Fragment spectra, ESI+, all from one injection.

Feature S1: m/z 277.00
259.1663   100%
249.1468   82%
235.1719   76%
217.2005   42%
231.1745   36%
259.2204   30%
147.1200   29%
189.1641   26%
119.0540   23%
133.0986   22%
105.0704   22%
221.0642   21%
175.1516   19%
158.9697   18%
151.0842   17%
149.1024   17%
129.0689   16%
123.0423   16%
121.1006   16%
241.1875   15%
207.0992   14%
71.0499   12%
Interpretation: No formula scored well. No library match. It comes off at 771 s.

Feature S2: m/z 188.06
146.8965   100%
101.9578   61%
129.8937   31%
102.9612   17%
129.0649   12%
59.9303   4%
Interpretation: Reads as inorganic or metal-containing ion. (p = 0.80). It comes off at 770 s.

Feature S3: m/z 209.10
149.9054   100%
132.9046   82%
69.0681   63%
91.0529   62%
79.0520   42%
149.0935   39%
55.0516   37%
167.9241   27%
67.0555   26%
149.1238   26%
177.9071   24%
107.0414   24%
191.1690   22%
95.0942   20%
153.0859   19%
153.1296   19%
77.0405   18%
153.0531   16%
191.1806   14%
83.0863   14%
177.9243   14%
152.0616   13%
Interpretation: Reads as inorganic or metal-containing ion. This scan alone may not settle the call. (p = 0.78). It comes off at 769 s.

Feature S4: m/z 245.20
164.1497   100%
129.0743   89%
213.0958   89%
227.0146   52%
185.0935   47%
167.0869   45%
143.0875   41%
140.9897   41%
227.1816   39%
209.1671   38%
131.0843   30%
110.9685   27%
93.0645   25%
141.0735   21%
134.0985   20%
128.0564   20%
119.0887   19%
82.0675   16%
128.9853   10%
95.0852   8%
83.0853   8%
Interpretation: Reads as inorganic or metal-containing ion. This scan alone may not settle the call. (p = 0.78). It comes off at 769 s.

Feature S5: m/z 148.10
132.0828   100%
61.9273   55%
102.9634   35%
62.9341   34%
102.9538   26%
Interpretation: Reads as inorganic or metal-containing ion. This scan alone may not settle the call. (p = 0.78). It comes off at 773 s.

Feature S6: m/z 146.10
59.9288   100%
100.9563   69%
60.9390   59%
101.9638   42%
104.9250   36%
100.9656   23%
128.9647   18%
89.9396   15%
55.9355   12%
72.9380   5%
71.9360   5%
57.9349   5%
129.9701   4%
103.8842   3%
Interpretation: Reads as inorganic or metal-containing ion. (p = 0.80). It comes off at 770 s.

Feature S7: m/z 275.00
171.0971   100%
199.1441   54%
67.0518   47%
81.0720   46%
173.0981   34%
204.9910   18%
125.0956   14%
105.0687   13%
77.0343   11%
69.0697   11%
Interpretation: Small ions: 69.0697 C5H9+. No formula scored well. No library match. It comes off at 772 s.

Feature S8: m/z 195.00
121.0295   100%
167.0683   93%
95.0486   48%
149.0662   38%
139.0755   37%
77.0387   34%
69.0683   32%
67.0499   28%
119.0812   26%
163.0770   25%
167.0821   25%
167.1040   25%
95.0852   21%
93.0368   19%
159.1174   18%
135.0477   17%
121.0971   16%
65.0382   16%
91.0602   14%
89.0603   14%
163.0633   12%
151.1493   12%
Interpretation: No formula scored well. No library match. It comes off at 771 s.

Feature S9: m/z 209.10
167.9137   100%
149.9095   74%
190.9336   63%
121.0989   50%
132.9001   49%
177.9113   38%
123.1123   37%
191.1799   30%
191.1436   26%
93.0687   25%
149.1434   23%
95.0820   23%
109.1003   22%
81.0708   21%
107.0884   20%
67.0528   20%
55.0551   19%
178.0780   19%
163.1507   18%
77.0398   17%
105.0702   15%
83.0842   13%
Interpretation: Reads as inorganic or metal-containing ion. This scan alone may not settle the call. (p = 0.78). It comes off at 771 s.

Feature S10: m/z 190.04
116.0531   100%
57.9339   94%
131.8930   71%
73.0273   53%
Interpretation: Reads as inorganic or metal-containing ion. This scan alone may not settle the call. (p = 0.78). It comes off at 772 s.

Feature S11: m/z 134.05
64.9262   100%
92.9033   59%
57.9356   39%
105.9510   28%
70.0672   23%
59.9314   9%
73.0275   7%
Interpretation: Reads as inorganic or metal-containing ion. (p = 0.80). It comes off at 770 s.

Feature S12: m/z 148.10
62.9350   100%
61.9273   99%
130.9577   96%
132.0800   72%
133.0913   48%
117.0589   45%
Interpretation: Reads as inorganic or metal-containing ion. This scan alone may not settle the call. (p = 0.78). It comes off at 770 s.

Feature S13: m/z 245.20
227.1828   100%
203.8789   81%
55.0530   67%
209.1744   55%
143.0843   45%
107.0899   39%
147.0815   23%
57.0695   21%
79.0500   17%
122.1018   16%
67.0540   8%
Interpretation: Reads as inorganic or metal-containing ion. This scan alone may not settle the call. (p = 0.78). It comes off at 771 s.

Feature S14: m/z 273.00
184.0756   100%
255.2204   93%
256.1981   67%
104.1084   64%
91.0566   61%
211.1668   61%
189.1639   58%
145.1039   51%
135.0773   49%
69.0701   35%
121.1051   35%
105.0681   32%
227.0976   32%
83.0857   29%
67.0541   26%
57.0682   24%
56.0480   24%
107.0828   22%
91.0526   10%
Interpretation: Reads as inorganic or metal-containing ion. This scan alone may not settle the call. (p = 0.78). It comes off at 769 s.

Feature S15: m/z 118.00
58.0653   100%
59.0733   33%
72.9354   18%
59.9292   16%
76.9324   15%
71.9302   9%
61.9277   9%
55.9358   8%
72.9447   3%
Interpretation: Reads as inorganic or metal-containing ion. This scan alone may not settle the call. (p = 0.78). It comes off at 773 s.

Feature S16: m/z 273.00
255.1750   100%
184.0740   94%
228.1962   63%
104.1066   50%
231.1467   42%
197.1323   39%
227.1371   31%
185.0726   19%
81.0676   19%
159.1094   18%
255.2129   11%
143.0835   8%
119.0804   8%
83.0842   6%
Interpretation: Reads as inorganic or metal-containing ion. This scan alone may not settle the call. (p = 0.78). It comes off at 772 s.

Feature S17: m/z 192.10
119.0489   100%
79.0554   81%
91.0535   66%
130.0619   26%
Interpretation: Reads as inorganic or metal-containing ion. This scan alone may not settle the call. (p = 0.78). It comes off at 773 s.

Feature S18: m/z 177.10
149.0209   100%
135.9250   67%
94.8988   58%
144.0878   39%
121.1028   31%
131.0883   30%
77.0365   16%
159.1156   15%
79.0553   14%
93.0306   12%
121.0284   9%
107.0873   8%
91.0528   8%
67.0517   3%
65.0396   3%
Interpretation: Reads as inorganic or metal-containing ion. This scan alone may not settle the call. (p = 0.78). It comes off at 771 s.

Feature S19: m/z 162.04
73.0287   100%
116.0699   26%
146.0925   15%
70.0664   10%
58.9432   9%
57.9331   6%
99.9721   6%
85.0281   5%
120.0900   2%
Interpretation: Small ions: 85.0281 C4H5O2+, 73.0287 C3H5O2+. No formula scored well. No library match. It comes off at 772 s.

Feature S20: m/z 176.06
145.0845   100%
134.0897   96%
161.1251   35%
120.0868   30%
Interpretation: Reads as inorganic or metal-containing ion. This scan alone may not settle the call. (p = 0.78). It comes off at 770 s.

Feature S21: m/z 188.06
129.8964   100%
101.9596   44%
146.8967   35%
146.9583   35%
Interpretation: Reads as inorganic or metal-containing ion. This scan alone may not settle the call. (p = 0.78). It comes off at 772 s.

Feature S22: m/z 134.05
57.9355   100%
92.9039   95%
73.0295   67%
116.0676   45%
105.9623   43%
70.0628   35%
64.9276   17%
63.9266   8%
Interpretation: Reads as inorganic or metal-containing ion. This scan alone may not settle the call. (p = 0.78). It comes off at 773 s.

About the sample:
Organism or sample type: Mus musculus
MS platform: ABI Sciex 5600 TripleTOF
Study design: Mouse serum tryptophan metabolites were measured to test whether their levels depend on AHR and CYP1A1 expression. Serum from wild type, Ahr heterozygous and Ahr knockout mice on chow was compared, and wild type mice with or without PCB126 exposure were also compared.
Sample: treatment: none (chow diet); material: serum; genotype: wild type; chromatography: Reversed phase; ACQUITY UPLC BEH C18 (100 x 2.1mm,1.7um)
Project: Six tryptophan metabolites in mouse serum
